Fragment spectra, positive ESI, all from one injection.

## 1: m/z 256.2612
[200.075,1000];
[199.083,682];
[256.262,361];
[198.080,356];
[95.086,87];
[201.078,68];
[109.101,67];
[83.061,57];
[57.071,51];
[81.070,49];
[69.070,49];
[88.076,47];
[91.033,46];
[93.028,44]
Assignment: Formula: undetermined. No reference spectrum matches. tR 728 s.

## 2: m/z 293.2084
[219.137,1000] "C12H20NaO2+ (C4H10O lost)";
[123.080,650];
[109.101,603];
[95.086,569] "C7H11+";
[81.070,427] "C6H9+";
[293.211,364] "C16H30NaO3+ (precursor)";
[69.070,353] "C5H9+";
[107.085,351] "C8H11+";
[121.101,333];
[57.070,330] "C4H9+";
[123.116,317];
[67.055,255] "C5H7+";
[93.070,251] "C7H9+";
[119.085,249]
Assignment: Ion formula probably C16H30NaO3+. This ion alone may not settle the call. Confidence 0.80. tR 729 s.

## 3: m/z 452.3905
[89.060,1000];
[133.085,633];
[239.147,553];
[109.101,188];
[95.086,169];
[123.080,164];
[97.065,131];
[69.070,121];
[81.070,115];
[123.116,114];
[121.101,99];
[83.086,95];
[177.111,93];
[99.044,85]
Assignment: Fragments with one fitting formula: 89.060 C4H9O2+, 83.086 C6H11+, 81.070 C6H9+, 69.070 C5H9+. Often a marker: 89.060 (polyethylene glycol unit); isomers are possible. Formula: undetermined. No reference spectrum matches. tR 729 s.

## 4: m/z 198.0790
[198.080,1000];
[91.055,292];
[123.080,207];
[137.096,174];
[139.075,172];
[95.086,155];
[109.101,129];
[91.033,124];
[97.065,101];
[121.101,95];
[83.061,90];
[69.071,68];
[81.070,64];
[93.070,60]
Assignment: Fragments with one fitting formula: 95.086 C7H11+, 93.070 C7H9+, 91.055 C7H7+, 83.061 C4H7N2+, 81.070 C6H9+, 69.071 C5H9+. Often a marker: 91.055 (benzyl or tropylium); isomers are possible. Ranked ion formulas (unconfirmed): C9H13ClN3+ 0.20. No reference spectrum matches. tR 729 s.

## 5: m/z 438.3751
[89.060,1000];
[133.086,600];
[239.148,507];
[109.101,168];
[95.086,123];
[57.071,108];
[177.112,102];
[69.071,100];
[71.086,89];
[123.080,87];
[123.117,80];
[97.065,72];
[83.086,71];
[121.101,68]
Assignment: Fragments with one fitting formula: 97.065 C6H9O+, 95.086 C7H11+, 89.060 C4H9O2+, 83.086 C6H11+, 71.086 C5H11+, 69.071 C5H9+, 57.071 C4H9+. Often a marker: 89.060 (polyethylene glycol unit); isomers are possible. Formula: undetermined. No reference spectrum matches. tR 730 s.

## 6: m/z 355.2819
[95.086,1000] "C7H11+";
[121.101,904];
[109.101,898] "C8H13+";
[81.070,699] "C6H9+";
[135.116,623];
[291.231,619];
[69.071,583] "C5H9+";
[83.086,563] "C6H11+";
[107.086,558] "C8H11+";
[123.080,531];
[93.070,469] "C7H9+";
[123.117,450];
[305.246,431];
[291.195,416]
Assignment: [M+Na]+ of C19H40O4; a weak lead is 2-[2-(2-tridecoxyethoxy)ethoxy]ethanol, CCCCCCCCCCCCCOCCOCCOCCO or something close to it. Likely class: Organooxygen compounds. This ion alone may not settle the call. Confidence 0.51. tR 730 s.

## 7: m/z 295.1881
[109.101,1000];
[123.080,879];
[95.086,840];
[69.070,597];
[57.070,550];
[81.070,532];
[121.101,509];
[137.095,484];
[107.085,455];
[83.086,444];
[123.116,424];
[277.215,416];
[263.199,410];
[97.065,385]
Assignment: Fragments with one fitting formula: 83.086 C6H11+, 81.070 C6H9+, 69.070 C5H9+, 57.070 C4H9+. Formula: undetermined. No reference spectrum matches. tR 733 s.

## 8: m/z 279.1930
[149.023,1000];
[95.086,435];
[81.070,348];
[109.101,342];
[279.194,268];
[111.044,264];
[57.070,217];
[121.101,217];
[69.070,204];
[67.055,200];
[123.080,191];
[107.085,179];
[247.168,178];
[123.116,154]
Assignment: Mass differences fit CH4O to 247.168. Fragments with one fitting formula: 81.070 C6H9+, 69.070 C5H9+, 67.055 C5H7+, 57.070 C4H9+. Formula: undetermined. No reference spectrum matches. tR 733 s.

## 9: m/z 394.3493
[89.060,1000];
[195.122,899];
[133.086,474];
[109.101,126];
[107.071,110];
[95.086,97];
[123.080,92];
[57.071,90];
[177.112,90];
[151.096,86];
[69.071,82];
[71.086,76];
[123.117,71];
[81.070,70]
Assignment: Fragments with one fitting formula: 95.086 C7H11+, 89.060 C4H9O2+, 81.070 C6H9+, 71.086 C5H11+, 69.071 C5H9+, 57.071 C4H9+. Often a marker: 89.060 (polyethylene glycol unit); isomers are possible. Formula: undetermined. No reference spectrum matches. tR 734 s.

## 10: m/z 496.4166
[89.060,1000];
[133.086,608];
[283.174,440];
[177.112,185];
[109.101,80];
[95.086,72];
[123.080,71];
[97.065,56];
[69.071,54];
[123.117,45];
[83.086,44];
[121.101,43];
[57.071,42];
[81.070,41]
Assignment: Fragments with one fitting formula: 97.065 C6H9O+, 95.086 C7H11+, 89.060 C4H9O2+, 69.071 C5H9+. Often a marker: 89.060 (polyethylene glycol unit); isomers are possible. Formula: undetermined. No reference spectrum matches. tR 734 s.

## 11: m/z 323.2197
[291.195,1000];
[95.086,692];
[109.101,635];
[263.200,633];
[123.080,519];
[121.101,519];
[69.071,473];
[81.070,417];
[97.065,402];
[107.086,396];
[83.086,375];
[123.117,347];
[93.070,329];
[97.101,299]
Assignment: Mass differences fit CH4O to 291.195, C2H4O2 to 263.200. Fragments with one fitting formula: 97.101 C7H13+, 97.065 C6H9O+, 95.086 C7H11+, 93.070 C7H9+, 83.086 C6H11+, 81.070 C6H9+, 69.071 C5H9+. Formula: undetermined. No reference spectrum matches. tR 736 s.

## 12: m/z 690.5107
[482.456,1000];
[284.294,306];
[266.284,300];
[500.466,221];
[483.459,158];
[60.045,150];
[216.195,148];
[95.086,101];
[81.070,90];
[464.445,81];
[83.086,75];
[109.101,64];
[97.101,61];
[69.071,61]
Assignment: Fragments with one fitting formula: 97.101 C7H13+, 95.086 C7H11+, 83.086 C6H11+, 81.070 C6H9+, 69.071 C5H9+, 60.045 C2H6NO+. Formula: undetermined. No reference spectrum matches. tR 736 s.

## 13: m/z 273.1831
[273.184,1000] "C16H26NaO2+ (precursor)";
[163.148,853];
[95.086,581] "C7H11+";
[121.101,578];
[259.190,549];
[81.070,535] "C6H9+";
[113.060,521] "C6H9O2+";
[111.044,513] "C6H7O2+";
[107.086,504] "C8H11+";
[111.081,465] "C7H11O+";
[83.086,456] "C6H11+";
[239.127,455];
[181.158,442] "C10H22NaO+ (C6H4O lost)";
[101.060,393] "C5H9O2+"
Assignment: Ion formula probably C16H26NaO2+. Confidence 0.56. tR 736 s.

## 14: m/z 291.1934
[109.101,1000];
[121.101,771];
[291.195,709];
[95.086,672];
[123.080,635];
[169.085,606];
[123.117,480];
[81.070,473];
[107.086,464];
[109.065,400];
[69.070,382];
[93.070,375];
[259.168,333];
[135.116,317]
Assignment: Mass differences fit CH4O to 259.168. Fragments with one fitting formula: 95.086 C7H11+, 93.070 C7H9+, 81.070 C6H9+, 69.070 C5H9+. Formula: undetermined. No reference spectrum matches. tR 737 s.

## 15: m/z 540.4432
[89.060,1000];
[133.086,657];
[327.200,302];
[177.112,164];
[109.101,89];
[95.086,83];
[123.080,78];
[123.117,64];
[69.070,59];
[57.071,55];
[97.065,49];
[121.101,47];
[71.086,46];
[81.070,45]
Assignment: Fragments with one fitting formula: 95.086 C7H11+, 89.060 C4H9O2+, 69.070 C5H9+, 57.071 C4H9+. Often a marker: 89.060 (polyethylene glycol unit); isomers are possible. Formula: undetermined. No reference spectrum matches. tR 738 s.

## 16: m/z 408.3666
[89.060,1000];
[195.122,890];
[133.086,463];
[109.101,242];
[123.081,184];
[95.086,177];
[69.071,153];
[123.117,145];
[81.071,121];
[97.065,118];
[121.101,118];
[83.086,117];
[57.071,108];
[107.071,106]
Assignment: Fragments with one fitting formula: 107.071 C4H11O3+, 97.065 C6H9O+, 95.086 C7H11+, 89.060 C4H9O2+, 83.086 C6H11+, 81.071 C6H9+, 69.071 C5H9+, 57.071 C4H9+. Often a marker: 89.060 (polyethylene glycol unit); isomers are possible. Formula: undetermined. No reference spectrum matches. tR 740 s.

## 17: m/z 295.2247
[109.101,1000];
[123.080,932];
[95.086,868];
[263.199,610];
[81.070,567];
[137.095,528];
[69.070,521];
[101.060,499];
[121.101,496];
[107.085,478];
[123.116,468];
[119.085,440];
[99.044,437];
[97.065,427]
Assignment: Fragments with one fitting formula: 81.070 C6H9+, 69.070 C5H9+. Formula: undetermined. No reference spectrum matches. tR 742 s.

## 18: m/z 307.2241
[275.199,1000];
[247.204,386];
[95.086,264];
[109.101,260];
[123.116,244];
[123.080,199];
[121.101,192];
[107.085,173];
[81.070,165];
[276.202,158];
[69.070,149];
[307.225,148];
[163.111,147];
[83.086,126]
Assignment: Mass differences fit CH4O to 275.199, C2H4O2 to 247.204. Fragments with one fitting formula: 83.086 C6H11+, 81.070 C6H9+, 69.070 C5H9+. Formula: undetermined. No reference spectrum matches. tR 742 s.

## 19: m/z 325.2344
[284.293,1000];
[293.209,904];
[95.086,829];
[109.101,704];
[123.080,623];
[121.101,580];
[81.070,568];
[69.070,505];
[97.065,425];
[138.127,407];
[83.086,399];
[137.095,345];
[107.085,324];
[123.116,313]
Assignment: Mass differences fit CH4O to 293.209. Fragments with one fitting formula: 83.086 C6H11+, 81.070 C6H9+, 69.070 C5H9+. Formula: undetermined. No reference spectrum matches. tR 742 s.

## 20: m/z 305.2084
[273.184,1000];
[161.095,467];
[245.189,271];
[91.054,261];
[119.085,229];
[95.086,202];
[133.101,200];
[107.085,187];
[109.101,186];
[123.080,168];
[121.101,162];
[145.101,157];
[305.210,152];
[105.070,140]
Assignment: Mass differences fit CH4O to 273.184, C2H4O2 to 245.189. Fragments with one fitting formula: 95.086 C7H11+, 91.054 C7H7+. Often a marker: 91.054 (benzyl or tropylium); isomers are possible. Formula: undetermined. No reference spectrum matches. tR 743 s.

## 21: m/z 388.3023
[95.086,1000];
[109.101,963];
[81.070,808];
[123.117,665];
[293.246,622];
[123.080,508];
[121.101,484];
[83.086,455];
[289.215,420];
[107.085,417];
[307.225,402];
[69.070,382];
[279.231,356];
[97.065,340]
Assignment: Fragments with one fitting formula: 83.086 C6H11+, 81.070 C6H9+, 69.070 C5H9+. Formula: undetermined. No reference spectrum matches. tR 743 s.

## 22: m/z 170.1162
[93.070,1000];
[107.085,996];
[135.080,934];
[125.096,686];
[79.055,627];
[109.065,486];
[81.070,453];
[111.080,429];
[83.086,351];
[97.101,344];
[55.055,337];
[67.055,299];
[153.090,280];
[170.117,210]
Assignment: Mass differences fit NH3 to 153.090, CH3NO to 125.096, C3H9NO2 to 79.055. Fragments with one fitting formula: 83.086 C6H11+, 81.070 C6H9+, 79.055 C6H7+, 67.055 C5H7+. Formula: undetermined. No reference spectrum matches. tR 743 s.

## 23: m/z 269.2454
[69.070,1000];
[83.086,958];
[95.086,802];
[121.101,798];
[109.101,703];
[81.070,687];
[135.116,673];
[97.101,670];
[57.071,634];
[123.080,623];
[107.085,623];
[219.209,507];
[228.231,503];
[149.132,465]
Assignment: Fragments with one fitting formula: 69.070 C5H9+, 57.071 C4H9+. Formula: undetermined. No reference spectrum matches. tR 743 s.

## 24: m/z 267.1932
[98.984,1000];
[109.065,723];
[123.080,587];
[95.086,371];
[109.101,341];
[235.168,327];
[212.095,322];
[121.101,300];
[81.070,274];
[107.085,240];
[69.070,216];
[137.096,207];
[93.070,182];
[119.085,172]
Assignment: Mass differences fit CH4O to 235.168. Fragments with one fitting formula: 69.070 C5H9+. Formula: undetermined. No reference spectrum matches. tR 744 s.

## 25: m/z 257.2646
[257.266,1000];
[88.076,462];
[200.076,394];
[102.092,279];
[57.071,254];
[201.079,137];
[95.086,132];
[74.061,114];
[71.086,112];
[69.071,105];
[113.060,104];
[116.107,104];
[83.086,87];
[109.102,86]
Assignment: Fragments with one fitting formula: 57.071 C4H9+. Formula: undetermined. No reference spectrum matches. tR 744 s.

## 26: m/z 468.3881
[89.060,1000];
[133.086,506];
[283.175,415];
[109.102,303] "C8H13+";
[95.086,245] "C7H11+";
[123.081,220];
[69.071,206] "C5H9+";
[83.086,171] "C6H11+";
[177.112,168];
[97.065,163] "C6H9O+";
[123.117,159] "C9H15+";
[107.086,149] "C8H11+";
[121.101,144];
[81.071,139] "C6H9+"
Assignment: C24H54NO7+; most likely C24H50O7 as [M+NH4]+. No structure assigned. Likely class: Organooxygen compounds. A better scan would help confirm this. Confidence 0.73. tR 745 s.
Structure candidates for C24H50O7 [M+NH4]+, most likely first: 0.27 Hexaethylene glycol monododecyl ether, CCCCCCCCCCCCOCCOCCOCCOCCOCCOCCO; 0.03 CCCCCCCCCCC(C)OCCOCCOCCOCCOCCOCCO (in silico); 0.70 none of these

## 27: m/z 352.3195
[95.086,1000] "C7H11+";
[109.102,863] "C8H13+";
[81.071,720] "C6H9+";
[123.081,608];
[69.071,492] "C5H9+";
[335.294,491];
[123.117,452] "C9H15+";
[83.086,396] "C6H11+";
[121.101,386];
[67.055,368] "C5H7+";
[97.065,311] "C6H9O+";
[107.086,298] "C8H11+";
[135.117,263] "C10H15+";
[57.071,260] "C4H9+"
Assignment: C22H42NO2+; most likely C22H38O2 as [M+NH4]+. No structure assigned. Likely class: Fatty Acyls. Confidence 0.88. tR 746 s.

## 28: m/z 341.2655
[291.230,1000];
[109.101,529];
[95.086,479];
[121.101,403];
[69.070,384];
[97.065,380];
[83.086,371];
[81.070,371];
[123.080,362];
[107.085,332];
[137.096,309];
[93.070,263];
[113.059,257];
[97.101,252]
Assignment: Fragments with one fitting formula: 83.086 C6H11+, 81.070 C6H9+, 69.070 C5H9+. Formula: undetermined. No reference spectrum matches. tR 748 s.

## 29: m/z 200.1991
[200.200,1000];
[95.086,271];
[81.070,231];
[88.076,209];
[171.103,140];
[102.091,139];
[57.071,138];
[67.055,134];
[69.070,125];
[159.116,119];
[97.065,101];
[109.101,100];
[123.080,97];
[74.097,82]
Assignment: Formula: undetermined. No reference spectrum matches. tR 749 s.

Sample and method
Source given for the study: environmental samples
Extract: PPL solid-phase extraction
Method: laboratory 12
Material: algae extract 5% in marine DOM
Title: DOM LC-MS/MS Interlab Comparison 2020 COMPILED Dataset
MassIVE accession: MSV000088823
